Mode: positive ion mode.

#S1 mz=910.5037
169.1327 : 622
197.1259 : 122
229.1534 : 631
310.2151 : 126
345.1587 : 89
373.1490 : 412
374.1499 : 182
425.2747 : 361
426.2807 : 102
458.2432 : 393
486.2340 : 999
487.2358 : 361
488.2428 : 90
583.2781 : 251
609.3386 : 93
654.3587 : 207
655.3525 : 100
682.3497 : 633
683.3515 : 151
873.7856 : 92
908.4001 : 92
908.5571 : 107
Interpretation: Small ions: 169.1327 C9H17N2O+. No formula scored well. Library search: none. RT 4.8 min.

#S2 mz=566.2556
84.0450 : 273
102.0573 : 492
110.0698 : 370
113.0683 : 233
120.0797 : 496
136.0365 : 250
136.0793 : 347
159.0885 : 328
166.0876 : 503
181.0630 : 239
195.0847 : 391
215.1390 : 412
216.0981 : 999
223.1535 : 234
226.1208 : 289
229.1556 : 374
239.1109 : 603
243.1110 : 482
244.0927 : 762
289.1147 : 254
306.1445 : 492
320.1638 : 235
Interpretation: No formula scored well. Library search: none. RT 3.1 min.

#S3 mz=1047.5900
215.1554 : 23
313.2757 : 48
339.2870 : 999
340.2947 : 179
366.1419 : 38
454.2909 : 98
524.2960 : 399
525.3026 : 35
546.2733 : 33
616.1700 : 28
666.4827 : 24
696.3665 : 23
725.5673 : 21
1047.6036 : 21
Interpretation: Best ion formula, uncertain: C48H93N2O18P2+. RT 6.7 min.

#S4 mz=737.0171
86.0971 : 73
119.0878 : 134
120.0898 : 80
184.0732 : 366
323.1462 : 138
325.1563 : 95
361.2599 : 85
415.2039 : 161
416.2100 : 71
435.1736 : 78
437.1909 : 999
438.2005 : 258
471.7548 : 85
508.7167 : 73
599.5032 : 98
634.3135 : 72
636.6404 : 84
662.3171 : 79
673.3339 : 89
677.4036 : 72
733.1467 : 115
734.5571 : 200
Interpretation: No formula scored well. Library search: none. RT 6.1 min.

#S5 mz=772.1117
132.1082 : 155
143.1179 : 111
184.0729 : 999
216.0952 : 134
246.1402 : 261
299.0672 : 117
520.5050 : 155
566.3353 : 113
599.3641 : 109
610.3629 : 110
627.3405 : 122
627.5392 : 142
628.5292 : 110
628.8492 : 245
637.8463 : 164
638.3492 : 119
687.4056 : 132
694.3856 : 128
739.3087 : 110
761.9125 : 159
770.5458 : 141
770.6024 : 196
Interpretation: Small ions: 143.1179 C7H15N2O+. No formula scored well. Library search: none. RT 5.6 min.

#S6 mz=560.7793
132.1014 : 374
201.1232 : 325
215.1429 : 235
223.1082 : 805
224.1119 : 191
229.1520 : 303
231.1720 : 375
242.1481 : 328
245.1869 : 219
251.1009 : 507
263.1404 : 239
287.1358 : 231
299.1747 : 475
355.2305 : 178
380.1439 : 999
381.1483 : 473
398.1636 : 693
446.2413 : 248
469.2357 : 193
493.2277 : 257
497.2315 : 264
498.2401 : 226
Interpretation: Small ions: 132.1014 C6H14NO2+. No formula scored well. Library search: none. RT 4.0 min.

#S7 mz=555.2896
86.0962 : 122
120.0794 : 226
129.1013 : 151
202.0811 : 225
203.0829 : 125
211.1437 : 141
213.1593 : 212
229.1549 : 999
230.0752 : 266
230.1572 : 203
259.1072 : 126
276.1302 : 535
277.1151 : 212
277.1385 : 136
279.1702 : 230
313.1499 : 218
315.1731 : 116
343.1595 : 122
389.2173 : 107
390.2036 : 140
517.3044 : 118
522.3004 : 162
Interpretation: Small ions: 129.1013 C6H13N2O+, 86.0962 C5H12N+. No formula scored well. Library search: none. RT 4.3 min.

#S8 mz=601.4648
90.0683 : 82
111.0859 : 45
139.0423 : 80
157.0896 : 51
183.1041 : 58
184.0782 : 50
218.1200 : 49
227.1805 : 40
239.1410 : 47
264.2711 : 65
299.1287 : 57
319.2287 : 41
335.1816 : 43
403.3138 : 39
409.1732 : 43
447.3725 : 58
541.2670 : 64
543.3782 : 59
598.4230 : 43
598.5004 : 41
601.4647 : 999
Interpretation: Best ion formula, uncertain: C32H66NaO8+. This ion alone may not settle the call. RT 10.0 min.

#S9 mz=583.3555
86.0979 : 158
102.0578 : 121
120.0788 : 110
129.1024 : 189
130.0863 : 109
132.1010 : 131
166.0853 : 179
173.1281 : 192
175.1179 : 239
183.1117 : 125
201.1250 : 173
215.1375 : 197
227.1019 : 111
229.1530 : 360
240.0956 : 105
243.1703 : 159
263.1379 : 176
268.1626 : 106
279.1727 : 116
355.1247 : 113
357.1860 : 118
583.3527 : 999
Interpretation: Small ions: 173.1281 C8H17N2O2+, 132.1010 C6H14NO2+, 130.0863 C6H12NO2+. No formula scored well. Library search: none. RT 3.5 min.

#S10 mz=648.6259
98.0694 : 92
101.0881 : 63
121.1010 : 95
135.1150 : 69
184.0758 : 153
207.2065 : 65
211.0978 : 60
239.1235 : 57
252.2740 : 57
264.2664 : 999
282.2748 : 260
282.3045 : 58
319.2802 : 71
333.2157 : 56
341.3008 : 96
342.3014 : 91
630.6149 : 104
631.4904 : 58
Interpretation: The ion is C42H82NO3+. A better scan would help confirm this. RT 9.5 min.

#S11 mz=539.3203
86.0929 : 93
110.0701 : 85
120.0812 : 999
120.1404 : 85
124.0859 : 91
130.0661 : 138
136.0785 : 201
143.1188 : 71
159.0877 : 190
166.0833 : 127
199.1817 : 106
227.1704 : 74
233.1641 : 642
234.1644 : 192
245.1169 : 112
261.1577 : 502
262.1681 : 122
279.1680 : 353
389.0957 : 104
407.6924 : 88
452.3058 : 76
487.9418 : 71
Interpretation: C30H43N4O5+; most likely C30H42N4O5 as [M+H]+. No structure assigned. A better scan would help confirm this. RT 4.8 min.
Peak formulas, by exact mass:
- 245.1169 C15H17O3+
- 233.1641 C14H21N2O+
- 159.0877 C5H11N4O2+
- 124.0859 C6H10N3+
- 120.0812 C8H10N+
- 110.0701 C5H8N3+

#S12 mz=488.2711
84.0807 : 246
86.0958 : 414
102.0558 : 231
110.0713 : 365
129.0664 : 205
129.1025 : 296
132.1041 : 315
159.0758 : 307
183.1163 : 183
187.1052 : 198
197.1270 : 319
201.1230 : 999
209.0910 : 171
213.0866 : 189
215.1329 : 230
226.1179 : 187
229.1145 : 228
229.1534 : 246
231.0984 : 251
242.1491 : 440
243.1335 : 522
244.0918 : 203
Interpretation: Best ion formula, uncertain: C21H38N5O8+. A better scan would help confirm this. RT 3.0 min.
Peak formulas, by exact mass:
- 244.0918 C9H14N3O5+
- 243.1335 C11H19N2O4+
- 242.1491 C11H20N3O3+
- 229.1534 C11H21N2O3+
- 226.1179 C10H16N3O3+
- 213.0866 C9H13N2O4+
- 209.0910 C10H13N2O3+
- 201.1230 C9H17N2O3+
- 197.1270 C10H17N2O2+
- 183.1163 C14H15+
- 159.0758 C6H11N2O3+
- 129.1025 C6H13N2O+
- 110.0713 C5H8N3+
- 86.0958 C5H12N+
- 84.0807 C5H10N+

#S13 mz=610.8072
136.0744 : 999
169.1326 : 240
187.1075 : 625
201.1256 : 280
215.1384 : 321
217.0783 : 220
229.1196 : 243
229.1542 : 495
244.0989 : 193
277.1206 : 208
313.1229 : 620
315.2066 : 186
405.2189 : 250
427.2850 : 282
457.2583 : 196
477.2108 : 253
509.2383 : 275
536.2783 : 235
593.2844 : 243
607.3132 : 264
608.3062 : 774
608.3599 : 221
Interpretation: Small ions: 169.1326 C9H17N2O+. No formula scored well. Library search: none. RT 3.5 min.

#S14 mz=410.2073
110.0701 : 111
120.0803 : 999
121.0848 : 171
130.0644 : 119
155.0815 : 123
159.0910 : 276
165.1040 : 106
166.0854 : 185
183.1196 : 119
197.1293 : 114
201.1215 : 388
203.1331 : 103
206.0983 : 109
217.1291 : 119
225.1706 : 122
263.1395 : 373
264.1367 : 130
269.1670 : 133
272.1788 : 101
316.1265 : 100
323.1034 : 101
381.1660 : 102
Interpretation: Small ions: 159.0910 C10H11N2+, 155.0815 C7H11N2O2+, 130.0644 C9H8N+, 120.0803 C8H10N+. Commonly read as 159.0910 (tryptophan immonium), 120.0803 (phenylalanine immonium), though other structures fit. No formula scored well. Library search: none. RT 4.2 min.

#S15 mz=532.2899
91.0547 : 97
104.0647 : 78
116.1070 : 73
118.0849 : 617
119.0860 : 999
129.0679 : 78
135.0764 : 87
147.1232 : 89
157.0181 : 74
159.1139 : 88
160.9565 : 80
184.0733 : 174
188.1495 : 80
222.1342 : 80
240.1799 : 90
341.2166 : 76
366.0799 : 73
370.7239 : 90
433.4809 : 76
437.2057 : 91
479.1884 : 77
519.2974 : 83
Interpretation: Small ions: 147.1232 C5H15N4O+, 116.1070 C6H14NO+. No formula scored well. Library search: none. RT 6.1 min.

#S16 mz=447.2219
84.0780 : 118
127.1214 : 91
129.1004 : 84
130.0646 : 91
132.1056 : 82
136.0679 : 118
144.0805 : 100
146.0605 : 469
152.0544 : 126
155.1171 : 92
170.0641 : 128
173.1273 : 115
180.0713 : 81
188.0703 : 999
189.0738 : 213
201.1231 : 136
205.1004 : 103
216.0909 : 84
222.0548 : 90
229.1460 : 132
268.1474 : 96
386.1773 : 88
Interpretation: Small ions: 155.1171 C8H15N2O+, 144.0805 C10H10N+, 130.0646 C9H8N+. No formula scored well. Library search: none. RT 2.7 min.

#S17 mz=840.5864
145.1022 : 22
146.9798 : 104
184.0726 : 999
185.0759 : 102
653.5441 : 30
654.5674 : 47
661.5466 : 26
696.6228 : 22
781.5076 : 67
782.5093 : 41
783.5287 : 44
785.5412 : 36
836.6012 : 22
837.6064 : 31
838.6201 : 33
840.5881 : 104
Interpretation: Best ion formula, uncertain: C50H83NO7P+. RT 9.7 min.
Peak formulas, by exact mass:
- 840.5881 C50H83NO7P+ (precursor)
- 783.5287 C47H76O7P+ (loss of C3H7N)
- 782.5093 C46H73NO7P+ (loss of C4H10)
- 184.0726 C5H15NO4P+

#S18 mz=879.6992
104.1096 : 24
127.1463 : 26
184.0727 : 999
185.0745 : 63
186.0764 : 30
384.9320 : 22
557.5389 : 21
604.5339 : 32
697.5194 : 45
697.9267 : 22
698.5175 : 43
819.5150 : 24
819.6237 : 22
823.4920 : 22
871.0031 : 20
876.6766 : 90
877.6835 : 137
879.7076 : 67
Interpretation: Likely the lipid PC O-44:5 (C52H96NO7P, [M+H]+). The selected precursor is its M+1 isotope peak. RT 9.7 min.

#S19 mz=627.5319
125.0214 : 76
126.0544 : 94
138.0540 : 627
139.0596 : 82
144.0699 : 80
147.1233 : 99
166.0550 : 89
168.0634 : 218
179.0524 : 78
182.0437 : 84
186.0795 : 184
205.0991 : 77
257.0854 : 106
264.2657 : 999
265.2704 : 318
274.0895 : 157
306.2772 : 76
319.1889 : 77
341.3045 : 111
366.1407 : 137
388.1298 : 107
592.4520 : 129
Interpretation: Small ions: 147.1233 C5H15N4O+, 138.0540 C7H8NO2+, 126.0544 C6H8NO2+. No formula scored well. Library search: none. RT 7.8 min.

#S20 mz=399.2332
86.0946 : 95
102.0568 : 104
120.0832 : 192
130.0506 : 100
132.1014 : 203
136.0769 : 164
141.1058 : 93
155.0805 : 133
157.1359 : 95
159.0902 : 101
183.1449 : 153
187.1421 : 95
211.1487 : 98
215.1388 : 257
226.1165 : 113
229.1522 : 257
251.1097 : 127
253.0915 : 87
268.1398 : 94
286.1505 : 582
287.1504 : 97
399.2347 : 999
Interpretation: C17H31N6O5+; most likely C17H30N6O5 as [M+H]+. No structure assigned. A better scan would help confirm this. RT 3.1 min.
Peak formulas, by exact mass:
- 399.2347 C17H31N6O5+ (precursor)
- 286.1505 C11H20N5O4+
- 268.1398 C11H18N5O3+
- 253.0915 C10H13N4O4+
- 251.1097 C6H15N6O5+
- 226.1165 C8H14N6O2+•
- 215.1388 C10H19N2O3+
- 159.0902 C10H11N2+
- 155.0805 C7H11N2O2+
- 132.1014 C6H14NO2+

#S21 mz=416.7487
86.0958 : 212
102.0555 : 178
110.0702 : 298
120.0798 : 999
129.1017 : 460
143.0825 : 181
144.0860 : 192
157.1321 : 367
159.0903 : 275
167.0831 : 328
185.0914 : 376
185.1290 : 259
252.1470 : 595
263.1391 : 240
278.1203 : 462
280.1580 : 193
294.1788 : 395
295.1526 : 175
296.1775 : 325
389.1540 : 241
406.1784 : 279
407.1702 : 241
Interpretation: Small ions: 129.1017 C6H13N2O+, 86.0958 C5H12N+. Commonly read as 86.0958 (leucine or isoleucine immonium), though other structures fit. No formula scored well. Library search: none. RT 3.8 min.

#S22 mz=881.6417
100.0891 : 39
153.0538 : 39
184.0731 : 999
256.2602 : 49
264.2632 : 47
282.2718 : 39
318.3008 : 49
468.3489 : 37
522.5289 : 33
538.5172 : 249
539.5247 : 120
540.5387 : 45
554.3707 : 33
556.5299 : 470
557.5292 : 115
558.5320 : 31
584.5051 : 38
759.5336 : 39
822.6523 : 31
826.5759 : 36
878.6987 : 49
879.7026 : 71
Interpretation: Tentatively the lipid PC 42:5;O (C50H90NO9P, [M+H]+). The selected precursor is its M+1 isotope peak. RT 10.3 min.

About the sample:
Species: Homo sapiens
Mass spectrometer: maXis
Extract: ethyl acetate and methanol
Material: sputum
Method: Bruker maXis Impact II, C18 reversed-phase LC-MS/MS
Clinical group: cystic fibrosis
Study: Longitudinal CF Sputum Samples
Tags: Cystic Fibrosis
Accession: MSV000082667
